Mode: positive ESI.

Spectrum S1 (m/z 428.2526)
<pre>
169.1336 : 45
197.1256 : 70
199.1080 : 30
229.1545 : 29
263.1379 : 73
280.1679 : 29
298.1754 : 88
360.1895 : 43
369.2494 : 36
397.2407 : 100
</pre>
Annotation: Losses from the precursor: C5H8 to 360.1895. Retention 4.2 min.

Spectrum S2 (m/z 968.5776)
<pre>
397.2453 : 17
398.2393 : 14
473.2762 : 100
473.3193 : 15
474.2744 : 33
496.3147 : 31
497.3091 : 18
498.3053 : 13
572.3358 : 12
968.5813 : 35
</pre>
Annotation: Ion C49H78N9O11+, likely [M+H]+ of C49H77N9O11; structure open. A better scan would help confirm this. Retention 4.6 min.
Candidates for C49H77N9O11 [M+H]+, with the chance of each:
  0.31 CC(C)CC(NC(=O)C(Cc1ccccc1)NC(=O)C1CCCN1C(=O)C1CCCN1C(=O)C(NC(=O)C(NC(=O)C(NC(=O)C1CCCN1C(=O)C(N)C(C)O)C(C)C)C(C)C)C(C)C)C(=O)O
  0.69 not listed

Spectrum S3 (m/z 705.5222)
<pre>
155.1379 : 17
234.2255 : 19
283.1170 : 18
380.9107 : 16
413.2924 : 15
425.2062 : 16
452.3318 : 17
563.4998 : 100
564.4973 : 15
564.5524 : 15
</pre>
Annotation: Losses from the precursor: C2H8NO4P to 564.4973. Retention 8.7 min.

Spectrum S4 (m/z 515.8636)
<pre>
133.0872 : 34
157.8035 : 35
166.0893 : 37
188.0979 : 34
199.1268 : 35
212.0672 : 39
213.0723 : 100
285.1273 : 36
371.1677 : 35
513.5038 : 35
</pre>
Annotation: Not annotated. Retention 8.9 min.

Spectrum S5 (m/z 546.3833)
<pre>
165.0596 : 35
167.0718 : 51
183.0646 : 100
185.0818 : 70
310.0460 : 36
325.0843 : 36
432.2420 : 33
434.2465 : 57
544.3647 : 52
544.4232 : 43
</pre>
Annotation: Unassigned. Retention 9.5 min.

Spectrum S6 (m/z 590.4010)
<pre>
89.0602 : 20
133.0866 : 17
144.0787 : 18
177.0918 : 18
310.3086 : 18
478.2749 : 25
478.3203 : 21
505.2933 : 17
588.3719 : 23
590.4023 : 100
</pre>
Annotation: Tentative composition C34H56NO7+. The call may need more than this one scan. Retention 9.6 min.
Peak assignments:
  177.0918 C11H13O2+
  310.3086 C20H40NO+
  478.2749 C26H40NO7+ (loss of C8H16)
  590.4023 precursor

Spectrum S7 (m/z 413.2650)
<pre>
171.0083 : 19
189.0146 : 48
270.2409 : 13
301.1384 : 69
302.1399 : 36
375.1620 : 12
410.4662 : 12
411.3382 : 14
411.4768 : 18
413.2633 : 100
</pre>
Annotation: [M+Na]+ of C24H38O4; a weak lead is Dioctyl Phthalate, CCCCCCCCOC(=O)c1ccccc1C(=O)OCCCCCCCC or something close to it. Retention 9.8 min.

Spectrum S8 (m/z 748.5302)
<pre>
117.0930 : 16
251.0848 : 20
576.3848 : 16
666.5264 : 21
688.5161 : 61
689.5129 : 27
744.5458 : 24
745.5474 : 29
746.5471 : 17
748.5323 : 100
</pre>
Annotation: Unassigned. Retention 11.5 min.

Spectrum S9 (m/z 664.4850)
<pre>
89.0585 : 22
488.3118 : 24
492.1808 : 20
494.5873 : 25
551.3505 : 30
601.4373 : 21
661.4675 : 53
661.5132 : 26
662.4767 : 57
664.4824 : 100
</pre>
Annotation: Small ions: 89.0585 C4H9O2+. Retention 11.6 min.

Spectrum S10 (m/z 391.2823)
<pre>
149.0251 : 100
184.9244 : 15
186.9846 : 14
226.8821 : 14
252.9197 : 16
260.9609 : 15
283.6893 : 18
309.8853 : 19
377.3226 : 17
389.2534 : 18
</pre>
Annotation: Tentative composition C24H39O4+. A better scan would help confirm this. Much of the strong signal is not assigned to this ion. Retention 13.7 min.

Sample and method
Source: Pseudomonas aeruginosa
Instrument: maXis
Preparation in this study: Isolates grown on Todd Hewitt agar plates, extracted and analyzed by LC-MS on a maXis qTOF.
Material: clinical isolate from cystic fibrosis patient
Medium: Todd Hewitt agar
Title: CF Strains Todd Hewitt Agar
Keywords: Cystic fibrosis, bacterial isolates
